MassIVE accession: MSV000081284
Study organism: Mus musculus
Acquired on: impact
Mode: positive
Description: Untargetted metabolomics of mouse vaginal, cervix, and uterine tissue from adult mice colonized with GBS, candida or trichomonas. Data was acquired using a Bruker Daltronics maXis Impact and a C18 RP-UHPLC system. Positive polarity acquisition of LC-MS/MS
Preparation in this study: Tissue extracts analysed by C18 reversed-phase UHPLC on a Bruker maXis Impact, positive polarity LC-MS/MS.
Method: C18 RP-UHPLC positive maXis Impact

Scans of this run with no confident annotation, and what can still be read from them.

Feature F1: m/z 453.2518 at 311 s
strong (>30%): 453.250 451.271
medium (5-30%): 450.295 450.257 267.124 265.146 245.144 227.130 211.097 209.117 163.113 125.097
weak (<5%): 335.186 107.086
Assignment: Low-mass fragments fit 163.113 C11H15O+, 107.086 C8H11+. Formula: undetermined. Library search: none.

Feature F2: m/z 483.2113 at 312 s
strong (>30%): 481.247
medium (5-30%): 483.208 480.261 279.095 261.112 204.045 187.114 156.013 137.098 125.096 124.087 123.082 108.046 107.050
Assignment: Low-mass fragments fit 123.082 C8H11O+, 107.050 C7H7O+. Formula: undetermined. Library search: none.

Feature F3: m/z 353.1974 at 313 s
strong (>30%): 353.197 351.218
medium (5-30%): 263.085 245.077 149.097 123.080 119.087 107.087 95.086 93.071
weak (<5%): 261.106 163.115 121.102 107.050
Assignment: Low-mass fragments fit 149.097 C10H13O+, 121.102 C9H13+, 119.087 C9H11+, 107.087 C8H11+, 95.086 C7H11+, 93.071 C7H9+. Formula: undetermined. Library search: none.

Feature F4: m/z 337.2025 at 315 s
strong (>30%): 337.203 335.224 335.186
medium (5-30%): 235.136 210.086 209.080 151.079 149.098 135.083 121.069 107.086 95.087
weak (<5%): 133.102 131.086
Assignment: Best ion formula, uncertain: C19H29O5+. This spectrum alone may not be enough to confirm it.

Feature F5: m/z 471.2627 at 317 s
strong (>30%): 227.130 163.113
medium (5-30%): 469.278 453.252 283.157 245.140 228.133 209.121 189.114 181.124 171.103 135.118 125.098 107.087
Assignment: Likely formula C24H38O9 ([M+H]+, ion C24H39O9+). (p = 0.81).
Peak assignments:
107.087 C8H11+
125.098 C8H13O+
135.118 C10H15+
163.113 C11H15O+
171.103 C9H15O3+
181.124 C11H17O2+
189.114 C9H17O4+
227.130 C12H19O4+
245.140 C12H21O5+
283.157 C15H23O5+ (loss of C9H16O4)
453.252 C24H37O8+ (loss of H2O)

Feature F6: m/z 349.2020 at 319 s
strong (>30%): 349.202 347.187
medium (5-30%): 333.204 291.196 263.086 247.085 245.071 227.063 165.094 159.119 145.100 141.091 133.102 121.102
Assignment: Likely formula C20H28O5 ([M+H]+, ion C20H29O5+).

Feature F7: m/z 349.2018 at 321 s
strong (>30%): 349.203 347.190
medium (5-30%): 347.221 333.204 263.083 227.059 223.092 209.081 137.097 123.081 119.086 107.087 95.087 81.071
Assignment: Likely formula C20H28O5 ([M+H]+, ion C20H29O5+).

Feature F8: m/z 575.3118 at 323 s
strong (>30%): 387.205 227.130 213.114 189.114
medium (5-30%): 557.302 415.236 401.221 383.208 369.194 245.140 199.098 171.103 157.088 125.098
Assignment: Best ion formula, uncertain: C28H47O12+.
Peak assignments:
125.098 C8H13O+
157.088 C8H13O3+
171.103 C9H15O3+
189.114 C9H17O4+
199.098 C10H15O4+
213.114 C11H17O4+
227.130 C12H19O4+
245.140 C12H21O5+
369.194 C19H29O7+
383.208 C20H31O7+ (loss of C8H16O5)
387.205 C19H31O8+ (loss of C9H16O4)
401.221 C20H33O8+ (loss of C8H14O4)
415.236 C21H35O8+ (loss of C7H12O4)
557.302 C28H45O11+ (loss of H2O)

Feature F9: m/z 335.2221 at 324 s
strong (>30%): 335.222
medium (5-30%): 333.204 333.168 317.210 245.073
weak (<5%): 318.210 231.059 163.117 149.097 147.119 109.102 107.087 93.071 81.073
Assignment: Composition C20H31O4+; not identified further.

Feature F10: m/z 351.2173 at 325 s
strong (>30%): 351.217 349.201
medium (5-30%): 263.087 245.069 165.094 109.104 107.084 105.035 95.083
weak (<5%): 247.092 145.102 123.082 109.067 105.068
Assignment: Likely formula C20H30O5 ([M+H]+, ion C20H31O5+).

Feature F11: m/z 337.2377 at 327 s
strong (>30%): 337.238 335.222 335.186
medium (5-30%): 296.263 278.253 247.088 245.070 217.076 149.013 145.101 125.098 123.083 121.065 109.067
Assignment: Composition C20H33O4+; not identified further.

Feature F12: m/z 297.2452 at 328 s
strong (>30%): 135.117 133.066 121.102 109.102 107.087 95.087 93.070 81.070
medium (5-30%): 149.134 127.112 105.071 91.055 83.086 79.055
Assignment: Best ion formula, uncertain: C18H33O3+. (p = 0.75).
Peak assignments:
79.055 C6H7+
81.070 C6H9+
83.086 C6H11+
91.055 C7H7+
93.070 C7H9+
95.087 C7H11+
105.071 C8H9+ (loss of C10H24O3)
107.087 C8H11+ (loss of C10H22O3)
109.102 C8H13+ (loss of C10H20O3)
121.102 C9H13+ (loss of C9H20O3)
127.112 C8H15O+ (loss of C10H18O2)
133.066 C9H9O+ (loss of C9H24O2)
135.117 C10H15+ (loss of C8H18O3)
149.134 C11H17+ (loss of C7H16O3)

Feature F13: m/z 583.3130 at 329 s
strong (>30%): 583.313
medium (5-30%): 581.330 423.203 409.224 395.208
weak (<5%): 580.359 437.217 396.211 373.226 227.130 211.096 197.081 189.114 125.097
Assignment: Best ion formula, uncertain: C28H48NaO11+.
Peak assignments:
125.097 C8H13O+
189.114 C9H17O4+
227.130 C12H19O4+
373.226 C19H33O7+
423.203 C20H32NaO8+ (loss of C8H16O3)
437.217 C21H34NaO8+ (loss of C7H14O3)
583.313 C28H48NaO11+ precursor

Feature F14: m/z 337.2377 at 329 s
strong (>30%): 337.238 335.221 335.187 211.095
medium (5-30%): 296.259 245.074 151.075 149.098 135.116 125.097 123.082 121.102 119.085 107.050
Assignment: Composition C20H33O4+; not identified further. This scan alone may not settle the call.

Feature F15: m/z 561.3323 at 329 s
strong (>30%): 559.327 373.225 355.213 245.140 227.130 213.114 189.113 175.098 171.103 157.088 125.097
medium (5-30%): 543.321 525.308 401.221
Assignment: Best ion formula, uncertain: C28H49O11+.
Peak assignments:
125.097 C8H13O+
171.103 C9H15O3+
175.098 C8H15O4+
189.113 C9H17O4+
213.114 C11H17O4+
227.130 C12H19O4+
245.140 C12H21O5+
355.213 C19H31O6+
373.225 C19H33O7+ (loss of C9H16O4)
401.221 C20H33O8+ (loss of C8H16O3)
525.308 C28H45O9+ (loss of 2 H2O)
543.321 C28H47O10+ (loss of H2O)

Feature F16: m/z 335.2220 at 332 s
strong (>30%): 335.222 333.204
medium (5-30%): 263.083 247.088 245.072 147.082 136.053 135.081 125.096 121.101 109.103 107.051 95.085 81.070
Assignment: Likely formula C20H30O4 ([M+H]+, ion C20H31O4+).

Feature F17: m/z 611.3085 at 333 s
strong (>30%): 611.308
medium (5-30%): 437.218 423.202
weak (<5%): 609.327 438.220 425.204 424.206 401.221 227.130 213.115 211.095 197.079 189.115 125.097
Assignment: Best ion formula, uncertain: C29H48NaO12+.
Peak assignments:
125.097 C8H13O+
197.079 C8H14NaO4+
211.095 C9H16NaO4+
227.130 C12H19O4+
401.221 C20H33O8+
611.308 C29H48NaO12+ precursor

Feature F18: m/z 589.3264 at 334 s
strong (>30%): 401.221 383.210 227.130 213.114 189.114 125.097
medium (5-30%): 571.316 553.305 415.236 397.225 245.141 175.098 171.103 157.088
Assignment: Best ion formula, uncertain: C29H49O12+.
Peak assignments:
125.097 C8H13O+
157.088 C8H13O3+
171.103 C9H15O3+
175.098 C8H15O4+
189.114 C9H17O4+
213.114 C11H17O4+
227.130 C12H19O4+
245.141 C12H21O5+
383.210 C20H31O7+
397.225 C21H33O7+ (loss of C8H16O5)
401.221 C20H33O8+ (loss of C9H16O4)
415.236 C21H35O8+ (loss of C8H14O4)
553.305 C29H45O10+ (loss of 2 H2O)
571.316 C29H47O11+ (loss of H2O)

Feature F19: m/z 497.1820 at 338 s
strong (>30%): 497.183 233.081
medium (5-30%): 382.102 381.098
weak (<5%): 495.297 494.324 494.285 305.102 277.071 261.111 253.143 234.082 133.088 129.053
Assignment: Likely formula C25H30O9 ([M+Na]+, ion C25H30NaO9+). (p = 0.89).
Peak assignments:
129.053 C4H10NaO3+
381.098 C19H18NaO7+ (loss of C6H12O2)
497.183 C25H30NaO9+ precursor

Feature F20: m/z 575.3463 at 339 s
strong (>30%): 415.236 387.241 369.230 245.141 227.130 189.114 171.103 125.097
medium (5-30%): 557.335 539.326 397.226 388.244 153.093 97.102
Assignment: Best ion formula, uncertain: C29H51O11+.
Peak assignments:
97.102 C7H13+
125.097 C8H13O+
153.093 C9H13O2+
171.103 C9H15O3+
189.114 C9H17O4+
227.130 C12H19O4+
245.141 C12H21O5+
369.230 C20H33O6+
387.241 C20H35O7+ (loss of C9H16O4)
397.226 C21H33O7+ (loss of C8H18O4)
415.236 C21H35O8+ (loss of C8H16O3)
539.326 C29H47O9+ (loss of 2 H2O)
557.335 C29H49O10+ (loss of H2O)

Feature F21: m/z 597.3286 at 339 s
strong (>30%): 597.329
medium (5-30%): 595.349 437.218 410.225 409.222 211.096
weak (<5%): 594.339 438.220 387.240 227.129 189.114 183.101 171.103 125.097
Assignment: Best ion formula, uncertain: C29H50NaO11+.
Peak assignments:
125.097 C8H13O+
171.103 C9H15O3+
183.101 C8H16NaO3+
189.114 C9H17O4+
211.096 C9H16NaO4+
227.129 C12H19O4+
437.218 C21H34NaO8+ (loss of C8H16O3)
597.329 C29H50NaO11+ precursor

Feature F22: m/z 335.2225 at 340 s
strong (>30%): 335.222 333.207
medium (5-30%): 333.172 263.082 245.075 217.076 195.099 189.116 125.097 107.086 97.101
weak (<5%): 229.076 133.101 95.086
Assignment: Best ion formula, uncertain: C20H31O4+.

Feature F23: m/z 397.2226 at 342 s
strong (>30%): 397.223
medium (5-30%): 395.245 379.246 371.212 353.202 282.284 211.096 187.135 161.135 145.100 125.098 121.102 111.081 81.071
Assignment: Low-mass fragments fit 121.102 C9H13+, 81.071 C6H9+. Formula: undetermined. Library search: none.

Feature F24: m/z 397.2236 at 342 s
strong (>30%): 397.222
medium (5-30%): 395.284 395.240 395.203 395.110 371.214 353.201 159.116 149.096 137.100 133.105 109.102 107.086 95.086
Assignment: Best ion formula, uncertain: C21H33O7+.

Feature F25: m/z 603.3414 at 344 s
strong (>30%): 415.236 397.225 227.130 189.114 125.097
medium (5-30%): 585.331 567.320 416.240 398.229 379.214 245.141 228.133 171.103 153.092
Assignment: Best ion formula, uncertain: C30H51O12+.
Peak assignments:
125.097 C8H13O+
153.092 C9H13O2+
171.103 C9H15O3+
189.114 C9H17O4+
227.130 C12H19O4+
245.141 C12H21O5+
379.214 C21H31O6+
397.225 C21H33O7+
415.236 C21H35O8+ (loss of C9H16O4)
567.320 C30H47O10+ (loss of 2 H2O)
585.331 C30H49O11+ (loss of H2O)

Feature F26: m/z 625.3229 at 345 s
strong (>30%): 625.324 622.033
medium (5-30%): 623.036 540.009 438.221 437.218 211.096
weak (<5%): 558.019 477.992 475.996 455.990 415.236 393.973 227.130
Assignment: Best ion formula, uncertain: C30H50NaO12+. Another ion of the same compound would help confirm this.

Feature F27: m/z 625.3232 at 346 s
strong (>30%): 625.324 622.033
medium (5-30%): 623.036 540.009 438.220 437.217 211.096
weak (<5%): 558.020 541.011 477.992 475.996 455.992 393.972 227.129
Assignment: Best ion formula, uncertain: C30H50NaO12+. Another ion of the same compound would help confirm this. Much of the strong signal is not assigned to this ion.

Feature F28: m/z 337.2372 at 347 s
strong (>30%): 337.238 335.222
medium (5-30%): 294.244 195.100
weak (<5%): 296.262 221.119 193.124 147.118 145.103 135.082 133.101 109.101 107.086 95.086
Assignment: Likely formula C18H34O4 ([M+Na]+, ion C18H34NaO4+).

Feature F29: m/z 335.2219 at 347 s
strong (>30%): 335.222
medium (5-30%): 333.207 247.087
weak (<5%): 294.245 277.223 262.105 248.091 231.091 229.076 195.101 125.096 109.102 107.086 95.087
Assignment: Composition C20H31O4+; not identified further.
